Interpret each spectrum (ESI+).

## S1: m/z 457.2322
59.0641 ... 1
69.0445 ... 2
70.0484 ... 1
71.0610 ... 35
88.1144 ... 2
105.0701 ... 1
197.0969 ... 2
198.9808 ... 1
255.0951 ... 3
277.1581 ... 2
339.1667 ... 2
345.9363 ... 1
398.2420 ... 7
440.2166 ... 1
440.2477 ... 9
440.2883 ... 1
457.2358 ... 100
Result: By mass alone: 71.0610 C3H7N2+, 69.0445 C3H5N2+. Retention time: 0.5 min.

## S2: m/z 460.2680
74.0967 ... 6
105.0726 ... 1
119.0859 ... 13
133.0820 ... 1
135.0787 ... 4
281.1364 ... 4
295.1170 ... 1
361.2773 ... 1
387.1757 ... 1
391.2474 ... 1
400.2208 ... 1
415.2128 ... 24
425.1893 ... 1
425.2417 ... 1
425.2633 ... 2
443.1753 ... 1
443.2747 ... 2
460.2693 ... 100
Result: Ion formula probably C26H38NO6+. Retention time: 0.5 min.
Assigned peaks: 74.0967 C4H12N+; 119.0859 C9H11+; 281.1364 C15H21O5+; 295.1170 C15H19O6+; 415.2128 C24H31O6+; 460.2693 C26H38NO6+ (precursor)

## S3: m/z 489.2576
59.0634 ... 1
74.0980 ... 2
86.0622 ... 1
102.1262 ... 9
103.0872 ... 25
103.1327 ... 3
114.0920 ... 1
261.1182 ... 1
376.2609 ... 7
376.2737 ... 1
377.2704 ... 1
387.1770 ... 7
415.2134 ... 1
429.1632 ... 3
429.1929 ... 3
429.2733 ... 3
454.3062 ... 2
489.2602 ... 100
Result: By mass alone: 114.0920 C6H12NO+, 103.0872 C4H11N2O+. Retention time: 0.6 min.

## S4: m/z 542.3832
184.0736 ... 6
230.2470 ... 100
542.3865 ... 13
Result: Formula candidates: C33H52NO5+ (score 0.20, explains 80%). Retention time: 0.8 min.

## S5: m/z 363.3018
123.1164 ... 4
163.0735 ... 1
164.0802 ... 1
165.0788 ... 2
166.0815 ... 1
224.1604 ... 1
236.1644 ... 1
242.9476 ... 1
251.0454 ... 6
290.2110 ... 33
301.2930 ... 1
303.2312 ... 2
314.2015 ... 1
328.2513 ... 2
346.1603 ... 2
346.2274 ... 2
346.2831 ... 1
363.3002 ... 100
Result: Ion formula probably C22H39N2O2+. Retention time: 0.9 min.
Assigned peaks: 123.1164 C9H15+; 290.2110 C18H28NO2+; 303.2312 C20H31O2+; 363.3002 C22H39N2O2+ (precursor)

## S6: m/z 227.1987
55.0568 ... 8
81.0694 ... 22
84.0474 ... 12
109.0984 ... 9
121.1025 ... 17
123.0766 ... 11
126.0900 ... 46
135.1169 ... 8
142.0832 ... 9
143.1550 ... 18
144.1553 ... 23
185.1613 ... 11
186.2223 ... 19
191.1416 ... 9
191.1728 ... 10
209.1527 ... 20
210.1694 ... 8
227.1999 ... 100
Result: By mass alone: 81.0694 C6H9+. Retention time: 0.9 min.

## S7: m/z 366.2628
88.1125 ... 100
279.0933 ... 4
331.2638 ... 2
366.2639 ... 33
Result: Ion formula probably C21H36NO4+. Retention time: 0.9 min.
Assigned peaks: 88.1125 C5H14N+; 366.2639 C21H36NO4+ (precursor)
Chance of each structure for C21H35NO4 [M+H]+: CCCCCCCCCCCCNC(Cc1ccc(O)c(O)c1)C(=O)O, p=7%; something else, p=93%

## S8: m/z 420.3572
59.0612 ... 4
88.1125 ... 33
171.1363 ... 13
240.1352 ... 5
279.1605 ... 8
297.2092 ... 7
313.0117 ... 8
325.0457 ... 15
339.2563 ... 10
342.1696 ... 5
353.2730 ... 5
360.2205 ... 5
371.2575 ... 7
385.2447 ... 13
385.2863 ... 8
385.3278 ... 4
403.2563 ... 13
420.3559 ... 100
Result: By mass alone: 88.1125 C5H14N+, 59.0612 C2H7N2+. Retention time: 0.9 min.

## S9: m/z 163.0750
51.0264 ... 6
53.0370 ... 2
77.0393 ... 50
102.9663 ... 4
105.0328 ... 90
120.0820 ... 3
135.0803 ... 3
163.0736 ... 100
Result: Formula candidates: C10H11O2+ (score 0.87, explains 66%). Under C10H11O2+: peaks explained: 105.0328 C7H5O+, 77.0393 C6H5+. Retention time: 1.0 min.

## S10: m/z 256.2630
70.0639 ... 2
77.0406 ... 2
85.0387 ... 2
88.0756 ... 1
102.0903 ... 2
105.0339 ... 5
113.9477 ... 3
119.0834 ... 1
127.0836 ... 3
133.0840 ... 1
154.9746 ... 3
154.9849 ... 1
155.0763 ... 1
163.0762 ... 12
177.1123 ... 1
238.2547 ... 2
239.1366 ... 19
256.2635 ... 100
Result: By mass alone: 88.0756 C4H10NO+. Retention time: 1.0 min.

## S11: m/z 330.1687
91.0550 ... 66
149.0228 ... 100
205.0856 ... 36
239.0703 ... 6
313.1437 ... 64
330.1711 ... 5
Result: Tentatively Benzyl butyl phthalate, CCCCOC(=O)c1ccccc1C(=O)OCc1ccccc1 or a related isomer (C19H20O4, [M+NH4]+). Likely class: Benzene and substituted derivatives. Retention time: 1.0 min.
Assigned peaks: 91.0550 C7H7+; 149.0228 C8H5O3+; 205.0856 C12H13O3+; 313.1437 C19H21O4+; 330.1711 C19H24NO4+ (precursor)
Chance of each structure for C19H20O4 [M+NH4]+: Benzyl butyl phthalate, CCCCOC(=O)c1ccccc1C(=O)OCc1ccccc1, p=66%; something else, p=34%

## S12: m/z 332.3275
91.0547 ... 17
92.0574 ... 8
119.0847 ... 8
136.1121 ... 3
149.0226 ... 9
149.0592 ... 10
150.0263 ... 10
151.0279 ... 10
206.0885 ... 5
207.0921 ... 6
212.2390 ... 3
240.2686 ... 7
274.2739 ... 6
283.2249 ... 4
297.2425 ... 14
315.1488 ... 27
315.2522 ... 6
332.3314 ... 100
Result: By mass alone: 119.0847 C9H11+, 91.0547 C7H7+. Commonly read as 91.0547 (benzyl or tropylium), though other structures fit. Retention time: 1.1 min.

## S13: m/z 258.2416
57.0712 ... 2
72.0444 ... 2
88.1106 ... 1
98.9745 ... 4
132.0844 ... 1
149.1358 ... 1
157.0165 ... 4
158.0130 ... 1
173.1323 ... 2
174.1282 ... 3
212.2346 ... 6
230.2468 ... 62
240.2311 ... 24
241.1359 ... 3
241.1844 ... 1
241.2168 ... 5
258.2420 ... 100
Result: Ion formula probably C15H32NO2+. Retention time: 1.3 min.
Assigned peaks: 230.2468 C14H32NO+; 240.2311 C15H30NO+; 241.2168 C15H29O2+; 258.2420 C15H32NO2+ (precursor)

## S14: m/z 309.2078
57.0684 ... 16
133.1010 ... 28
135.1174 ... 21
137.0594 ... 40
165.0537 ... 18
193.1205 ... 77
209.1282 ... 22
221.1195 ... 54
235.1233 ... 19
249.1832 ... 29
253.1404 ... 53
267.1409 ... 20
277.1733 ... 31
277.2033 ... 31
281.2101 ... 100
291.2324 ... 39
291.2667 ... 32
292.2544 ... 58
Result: By mass alone: 135.1174 C10H15+, 133.1010 C10H13+. Retention time: 1.4 min.

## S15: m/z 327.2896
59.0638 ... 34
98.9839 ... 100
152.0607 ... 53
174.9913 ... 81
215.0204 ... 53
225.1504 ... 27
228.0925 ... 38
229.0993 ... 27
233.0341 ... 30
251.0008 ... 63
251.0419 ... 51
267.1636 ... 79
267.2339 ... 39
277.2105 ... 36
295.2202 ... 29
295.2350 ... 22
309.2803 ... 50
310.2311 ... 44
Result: Ion formula probably C20H39O3+. Retention time: 1.4 min.

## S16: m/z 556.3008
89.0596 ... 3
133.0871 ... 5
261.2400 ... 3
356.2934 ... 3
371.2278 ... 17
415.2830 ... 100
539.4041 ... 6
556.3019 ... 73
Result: Ion formula probably C28H47NO8P+. Likely class: Glycerophospholipids. Retention time: 1.5 min.
Assigned peaks: 415.2830 C26H39O4+; 556.3019 C28H47NO8P+ (precursor)

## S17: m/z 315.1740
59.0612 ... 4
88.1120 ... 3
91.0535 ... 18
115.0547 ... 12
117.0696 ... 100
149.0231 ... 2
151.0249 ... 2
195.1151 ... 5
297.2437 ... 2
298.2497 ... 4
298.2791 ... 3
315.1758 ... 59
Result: By mass alone: 117.0696 C9H9+, 115.0547 C9H7+, 91.0535 C7H7+. Commonly read as 91.0535 (benzyl or tropylium), though other structures fit. Retention time: 1.5 min.

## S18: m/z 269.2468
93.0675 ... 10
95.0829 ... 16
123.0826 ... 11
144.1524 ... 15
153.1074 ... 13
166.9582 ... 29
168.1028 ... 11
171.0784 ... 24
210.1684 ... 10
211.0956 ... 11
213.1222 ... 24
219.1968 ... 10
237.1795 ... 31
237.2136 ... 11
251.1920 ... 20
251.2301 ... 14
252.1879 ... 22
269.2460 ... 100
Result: Unknown. Retention time: 1.5 min.

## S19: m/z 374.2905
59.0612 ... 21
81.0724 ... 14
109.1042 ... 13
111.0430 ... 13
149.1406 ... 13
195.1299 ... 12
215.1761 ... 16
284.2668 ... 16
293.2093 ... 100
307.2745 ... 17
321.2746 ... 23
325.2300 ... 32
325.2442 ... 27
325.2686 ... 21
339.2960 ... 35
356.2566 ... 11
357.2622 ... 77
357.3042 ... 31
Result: Neutral losses: NH3 to 357.2622. By mass alone: 59.0612 C2H7N2+. Retention time: 1.5 min.

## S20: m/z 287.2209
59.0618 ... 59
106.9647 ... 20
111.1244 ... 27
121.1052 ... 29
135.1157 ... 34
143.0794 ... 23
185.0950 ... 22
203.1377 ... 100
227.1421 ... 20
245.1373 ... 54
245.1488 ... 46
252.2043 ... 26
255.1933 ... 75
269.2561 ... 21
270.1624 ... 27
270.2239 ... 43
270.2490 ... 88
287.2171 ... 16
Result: Neutral losses: CH4O to 255.1933. Retention time: 1.6 min.

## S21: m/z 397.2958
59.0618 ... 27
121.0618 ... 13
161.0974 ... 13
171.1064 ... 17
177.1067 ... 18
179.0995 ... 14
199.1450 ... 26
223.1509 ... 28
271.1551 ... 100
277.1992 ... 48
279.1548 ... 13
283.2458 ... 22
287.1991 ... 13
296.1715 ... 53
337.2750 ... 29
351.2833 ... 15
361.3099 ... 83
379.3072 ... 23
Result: Neutral losses: C2H4O2 to 337.2750. Retention time: 1.6 min.

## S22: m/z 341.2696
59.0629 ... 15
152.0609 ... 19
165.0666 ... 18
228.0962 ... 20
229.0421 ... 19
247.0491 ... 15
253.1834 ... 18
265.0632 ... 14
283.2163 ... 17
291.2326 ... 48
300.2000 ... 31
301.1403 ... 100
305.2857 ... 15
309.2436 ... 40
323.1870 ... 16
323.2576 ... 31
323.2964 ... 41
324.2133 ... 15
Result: Ion formula probably C20H37O4+. Retention time: 1.6 min.

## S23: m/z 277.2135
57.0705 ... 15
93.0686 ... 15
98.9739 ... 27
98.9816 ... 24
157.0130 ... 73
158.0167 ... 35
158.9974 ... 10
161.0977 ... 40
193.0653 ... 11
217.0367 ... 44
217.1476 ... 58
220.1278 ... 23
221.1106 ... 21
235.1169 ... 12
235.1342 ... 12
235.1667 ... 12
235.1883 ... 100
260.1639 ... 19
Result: Neutral losses: C3H6 to 235.1667. By mass alone: 57.0705 C4H9+. Retention time: 1.7 min.

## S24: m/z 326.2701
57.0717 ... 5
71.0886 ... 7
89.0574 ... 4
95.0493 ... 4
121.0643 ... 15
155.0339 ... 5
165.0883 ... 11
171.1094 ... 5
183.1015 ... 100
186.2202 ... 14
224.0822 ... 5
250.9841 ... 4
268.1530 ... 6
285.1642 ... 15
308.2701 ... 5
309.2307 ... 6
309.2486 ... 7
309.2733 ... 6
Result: Formula candidates: C19H36NO3+ (score 0.58, explains 41%). The first would be C19H35NO3 as [M+H]+. Under C19H36NO3+: main product ions: 186.2202 C12H28N+, 183.1015 C10H15O3+, 121.0643 C8H9O+. Retention time: 1.7 min.

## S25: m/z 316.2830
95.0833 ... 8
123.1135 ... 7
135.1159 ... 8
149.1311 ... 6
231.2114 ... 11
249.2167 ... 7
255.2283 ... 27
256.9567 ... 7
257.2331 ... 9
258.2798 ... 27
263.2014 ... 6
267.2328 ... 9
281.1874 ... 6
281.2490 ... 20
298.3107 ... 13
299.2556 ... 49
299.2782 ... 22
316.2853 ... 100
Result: Neutral losses: NH3 to 299.2556. Retention time: 1.7 min.

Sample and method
Organism: Mus musculus
This injection: genotype: wild type; material: macrophages; treatment: adipocyte conditioned medium, palmitate + oleate; method: QTOF positive mode
Project: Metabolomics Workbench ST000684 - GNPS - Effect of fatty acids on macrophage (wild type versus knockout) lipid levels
Tags: Metabolomics Workbench, ST000684, MS analysis
